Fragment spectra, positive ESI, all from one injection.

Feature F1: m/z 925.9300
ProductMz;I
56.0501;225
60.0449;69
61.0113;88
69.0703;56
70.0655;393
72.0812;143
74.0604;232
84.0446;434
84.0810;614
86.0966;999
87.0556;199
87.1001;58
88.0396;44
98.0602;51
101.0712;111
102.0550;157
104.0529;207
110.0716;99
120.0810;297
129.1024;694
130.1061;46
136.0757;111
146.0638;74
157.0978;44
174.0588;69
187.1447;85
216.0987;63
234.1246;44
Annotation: Small ions: 136.0757 C8H10NO+, 120.0810 C8H10N+, 110.0716 C5H8N3+, 102.0550 C4H8NO2+, 101.0712 C4H9N2O+, 98.0602 C5H8NO+, 87.0556 C3H7N2O+, 86.0966 C5H12N+, 84.0810 C5H10N+, 84.0446 C4H6NO+, 74.0604 C3H8NO+, 72.0812 C4H10N+, 70.0655 C4H8N+, 69.0703 C5H9+, 60.0449 C2H6NO+, 56.0501 C3H6N+. No confident formula. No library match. RT 4.2 min.

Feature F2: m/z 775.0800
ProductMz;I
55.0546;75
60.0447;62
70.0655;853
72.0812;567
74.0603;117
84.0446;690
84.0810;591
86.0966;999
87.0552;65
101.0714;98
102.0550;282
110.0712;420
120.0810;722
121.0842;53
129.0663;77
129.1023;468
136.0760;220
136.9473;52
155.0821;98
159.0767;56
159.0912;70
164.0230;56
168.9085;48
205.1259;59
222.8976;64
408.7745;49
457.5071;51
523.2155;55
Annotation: Small ions: 159.0767 C6H11N2O3+, 155.0821 C7H11N2O2+, 136.0760 C8H10NO+, 129.0663 C5H9N2O2+, 120.0810 C8H10N+, 110.0712 C5H8N3+, 102.0550 C4H8NO2+, 101.0714 C4H9N2O+, 87.0552 C3H7N2O+, 86.0966 C5H12N+, 84.0810 C5H10N+, 84.0446 C4H6NO+, 74.0603 C3H8NO+, 72.0812 C4H10N+, 70.0655 C4H8N+, 60.0447 C2H6NO+, 55.0546 C4H7+. No confident formula. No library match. RT 4.3 min.

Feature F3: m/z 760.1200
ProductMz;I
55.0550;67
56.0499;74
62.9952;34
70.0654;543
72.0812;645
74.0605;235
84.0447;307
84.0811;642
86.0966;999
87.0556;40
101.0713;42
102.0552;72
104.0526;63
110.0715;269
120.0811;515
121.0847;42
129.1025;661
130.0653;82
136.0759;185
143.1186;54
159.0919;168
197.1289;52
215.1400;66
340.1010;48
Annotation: Small ions: 159.0919 C10H11N2+, 143.1186 C7H15N2O+, 136.0759 C8H10NO+, 130.0653 C9H8N+, 120.0811 C8H10N+, 110.0715 C5H8N3+, 102.0552 C4H8NO2+, 86.0966 C5H12N+, 84.0811 C5H10N+, 84.0447 C4H6NO+, 74.0605 C3H8NO+, 72.0812 C4H10N+, 70.0654 C4H8N+, 56.0499 C3H6N+. No confident formula. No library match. RT 4.0 min.

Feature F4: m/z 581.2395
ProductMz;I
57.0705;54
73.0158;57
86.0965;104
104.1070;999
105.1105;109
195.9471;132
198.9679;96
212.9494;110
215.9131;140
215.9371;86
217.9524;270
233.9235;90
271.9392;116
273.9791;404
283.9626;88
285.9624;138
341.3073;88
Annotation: Small ions: 104.1070 C5H14NO+, 86.0965 C5H12N+, 57.0705 C4H9+. No confident formula. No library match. RT 6.7 min.

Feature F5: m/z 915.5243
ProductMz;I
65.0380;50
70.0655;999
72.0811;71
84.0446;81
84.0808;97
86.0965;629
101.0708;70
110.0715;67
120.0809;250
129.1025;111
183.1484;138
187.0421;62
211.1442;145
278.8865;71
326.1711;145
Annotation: Small ions: 120.0809 C8H10N+, 110.0715 C5H8N3+, 101.0708 C4H9N2O+, 86.0965 C5H12N+, 84.0808 C5H10N+, 84.0446 C4H6NO+, 72.0811 C4H10N+, 70.0655 C4H8N+, 65.0380 C5H5+. No confident formula. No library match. RT 3.9 min.

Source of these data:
Organism: Mus musculus
MS platform: Q Exactive
Preparation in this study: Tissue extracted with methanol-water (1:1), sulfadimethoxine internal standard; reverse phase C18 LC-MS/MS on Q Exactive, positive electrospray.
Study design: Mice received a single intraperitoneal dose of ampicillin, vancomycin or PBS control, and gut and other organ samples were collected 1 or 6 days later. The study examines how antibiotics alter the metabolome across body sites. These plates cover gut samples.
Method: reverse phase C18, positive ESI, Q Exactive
Extract: methanol-water (1:1)
Material: duodenum
Data set: ABX 3D Mouse Plates 1-16
Keywords: 3DMouse
